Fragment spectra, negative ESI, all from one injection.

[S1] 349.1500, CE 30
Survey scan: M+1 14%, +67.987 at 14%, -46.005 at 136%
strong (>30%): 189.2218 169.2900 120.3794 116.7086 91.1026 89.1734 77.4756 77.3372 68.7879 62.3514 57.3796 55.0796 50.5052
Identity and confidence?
Tentative composition C15H25O9-. This ion alone may not settle the call. Some main peaks are unassigned, so the spectrum may be mixed. RT = 1658 s

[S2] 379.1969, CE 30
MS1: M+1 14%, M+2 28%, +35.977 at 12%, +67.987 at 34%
strong (>30%): 144.3426 59.0142 [C2H3O2-]
Which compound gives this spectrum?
Tentative composition C17H31O9-. A better scan would help confirm this. RT = 1659 s

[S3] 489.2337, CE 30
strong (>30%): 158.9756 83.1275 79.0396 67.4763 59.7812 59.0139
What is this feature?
Tentative composition C23H37O11-. This ion alone may not settle the call. Some main peaks are unassigned, so the spectrum may be mixed. The spectrum may be mixed. RT = 1660 s

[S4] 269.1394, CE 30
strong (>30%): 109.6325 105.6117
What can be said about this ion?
Ion formula C14H21O5-; adduct and structure open. A better scan would help confirm this. The spectrum may be mixed. RT = 1661 s

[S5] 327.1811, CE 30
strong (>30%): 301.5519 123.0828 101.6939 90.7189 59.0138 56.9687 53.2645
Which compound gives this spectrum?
Tentative composition C17H27O6-. Some main peaks are unassigned, so the spectrum may be mixed. The spectrum may be mixed. RT = 1659 s

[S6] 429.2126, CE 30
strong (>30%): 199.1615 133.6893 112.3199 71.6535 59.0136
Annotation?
Tentative composition C21H33O9-. A better scan would help confirm this. Some main peaks are unassigned, so the spectrum may be mixed. The spectrum may be mixed. RT = 1660 s

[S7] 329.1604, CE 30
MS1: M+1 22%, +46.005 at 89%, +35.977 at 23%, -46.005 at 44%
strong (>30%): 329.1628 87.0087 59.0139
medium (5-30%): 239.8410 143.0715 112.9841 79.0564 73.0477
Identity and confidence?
Candidate ion formulas, none certain: C16H25O7- (54% of fragment height). Under C16H25O7-: assigned ions: 143.0715 C7H11O3-, 87.0087 C3H3O3-, 59.0139 C2H3O2-. RT = 1662 s

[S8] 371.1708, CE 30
strong (>30%): 109.9017 59.0139 [C2H3O2-]
medium (5-30%): 263.2704 143.0721 [C7H11O3-] 137.0436 130.8382
Which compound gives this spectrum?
Ion formula C18H27O8-; adduct and structure open. A better scan would help confirm this. The spectrum may be mixed. RT = 1660 s

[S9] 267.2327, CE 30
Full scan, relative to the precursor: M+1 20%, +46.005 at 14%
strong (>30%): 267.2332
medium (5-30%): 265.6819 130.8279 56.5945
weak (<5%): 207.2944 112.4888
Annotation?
Ion formula C17H31O2-; adduct and structure open. A better scan would help confirm this. RT = 1660 s

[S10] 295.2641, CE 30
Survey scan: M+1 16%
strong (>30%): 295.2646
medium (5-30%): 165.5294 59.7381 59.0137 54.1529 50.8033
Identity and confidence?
Tentative composition C19H35O2-. A better scan would help confirm this. RT = 1660 s

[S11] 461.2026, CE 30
strong (>30%): 59.0138 [C2H3O2-]
medium (5-30%): 421.2362 329.9973 113.0614 [C6H9O2-] 97.0659 [C6H9O-]
Which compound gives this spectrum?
Tentative composition C21H33O11-. The spectrum may be mixed. RT = 1662 s

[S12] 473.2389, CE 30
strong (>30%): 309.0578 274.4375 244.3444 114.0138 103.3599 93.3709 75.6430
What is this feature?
Tentative composition C23H37O10-. This ion alone may not settle the call. Some main peaks are unassigned, so the spectrum may be mixed. The spectrum may be mixed. RT = 1659 s

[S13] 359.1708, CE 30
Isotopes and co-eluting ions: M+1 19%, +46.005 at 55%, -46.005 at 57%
strong (>30%): 59.0138 [C2H3O2-]
medium (5-30%): 187.7572 183.4329 120.2857 101.2142 87.0088 [C3H3O3-] 81.2801
Which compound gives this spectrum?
Ion formula C17H27O8-; adduct and structure open. RT = 1658 s

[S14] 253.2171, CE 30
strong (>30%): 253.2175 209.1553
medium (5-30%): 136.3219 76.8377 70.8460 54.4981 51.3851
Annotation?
Ion formula C16H29O2-; adduct and structure open. A better scan would help confirm this. The spectrum may be mixed. RT = 1658 s

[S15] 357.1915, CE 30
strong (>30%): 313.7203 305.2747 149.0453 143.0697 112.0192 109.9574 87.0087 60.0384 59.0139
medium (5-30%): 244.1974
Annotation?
Tentative composition C18H29O7-. Some main peaks are unassigned, so the spectrum may be mixed. The spectrum may be mixed. RT = 1659 s

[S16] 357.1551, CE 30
strong (>30%): 87.0083 [C3H3O3-] 75.0762 68.9923 59.0138 [C2H3O2-]
What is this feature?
Tentative composition C17H25O8-. The spectrum may be mixed. RT = 1662 s

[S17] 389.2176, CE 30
strong (>30%): 59.0139 [C2H3O2-]
medium (5-30%): 389.2206 [C19H33O8- (precursor)] 331.1799 244.6141 157.2351 90.8528 52.4829
What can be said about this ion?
Ion formula C19H33O8-; adduct and structure open. A better scan would help confirm this. The spectrum may be mixed. RT = 1659 s

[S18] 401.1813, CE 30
strong (>30%): 265.0621 179.1243 179.1024 113.0610 [C6H9O2-] 59.0139 [C2H3O2-]
What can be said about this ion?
Tentative composition C19H29O9-. A better scan would help confirm this. The spectrum may be mixed. RT = 1659 s

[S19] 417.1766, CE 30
strong (>30%): 59.0138 [C2H3O2-]
medium (5-30%): 387.9906 323.0554 169.0874 [C9H13O3-] 61.9881
Annotation?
Ion formula C19H29O10-; adduct and structure open. A better scan would help confirm this. The spectrum may be mixed. RT = 1659 s

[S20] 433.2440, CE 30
strong (>30%): 87.0087 [C3H3O3-] 59.0139 [C2H3O2-]
medium (5-30%): 318.8037 139.6706 71.6099 51.6367 50.3886
Best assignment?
Tentative composition C21H37O9-. This ion alone may not settle the call. The spectrum may be mixed. RT = 1661 s

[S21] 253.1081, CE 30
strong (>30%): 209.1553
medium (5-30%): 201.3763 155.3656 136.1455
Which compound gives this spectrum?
Tentative composition C13H17O5-. This ion alone may not settle the call. The spectrum may be mixed. RT = 1662 s

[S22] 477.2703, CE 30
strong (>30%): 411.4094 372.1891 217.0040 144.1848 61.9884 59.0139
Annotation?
Tentative composition C23H41O10-. This ion alone may not settle the call. Some main peaks are unassigned, so the spectrum may be mixed. The spectrum may be mixed. RT = 1659 s

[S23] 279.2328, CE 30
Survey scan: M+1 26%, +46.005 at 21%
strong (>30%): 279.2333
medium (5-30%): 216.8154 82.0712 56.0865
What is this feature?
Ion formula C18H31O2-; adduct and structure open. A better scan would help confirm this. RT = 1662 s

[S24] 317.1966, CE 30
strong (>30%): 99.0453 [C5H7O2-] 59.0137 [C2H3O2-]
medium (5-30%): 235.9740 234.9761 191.9841 113.0610 [C6H9O2-] 87.0090 [C3H3O3-] 57.0346 [C3H5O-]
Best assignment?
Tentative composition C16H29O6-. The spectrum may be mixed. RT = 1658 s

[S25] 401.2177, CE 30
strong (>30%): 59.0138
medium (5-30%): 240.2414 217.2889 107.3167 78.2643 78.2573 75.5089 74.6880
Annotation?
Ion formula C20H33O8-; adduct and structure open. A better scan would help confirm this. Some main peaks are unassigned, so the spectrum may be mixed. The spectrum may be mixed. RT = 1660 s

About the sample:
Organism: Caenorhabditis elegans
Mass spectrometer: Thermo Orbitrap ID-X Tribrid
Preparation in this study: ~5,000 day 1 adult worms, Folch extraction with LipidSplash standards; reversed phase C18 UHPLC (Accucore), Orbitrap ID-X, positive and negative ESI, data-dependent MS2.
This injection: genotype: osm-8(dr170) mutant; medium: NGM plates with OP50, 51 mM NaCl; time: day 1 adult; method: negative mode lipidomics, C18; material: whole worms (day 1 adults)
Data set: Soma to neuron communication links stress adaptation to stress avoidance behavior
